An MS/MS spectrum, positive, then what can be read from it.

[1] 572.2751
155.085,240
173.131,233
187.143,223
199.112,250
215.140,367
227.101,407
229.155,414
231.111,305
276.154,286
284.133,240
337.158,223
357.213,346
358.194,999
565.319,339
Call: Fragments with one fitting formula: 155.085 C12H11+. Retention 230 s.

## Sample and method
Species: Mus musculus
MS platform: maXis
Study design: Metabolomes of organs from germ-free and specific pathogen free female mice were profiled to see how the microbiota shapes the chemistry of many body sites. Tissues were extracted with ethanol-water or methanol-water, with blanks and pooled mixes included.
This injection: genotype: specific pathogen free; method: extraction methanol-water (1:1); C18 positive ESI; health: healthy; sex: female; extract: methanol-water (1:1)
Project: 3D Germ Free and Specific Pathogen Free Mice
Keywords: mouse
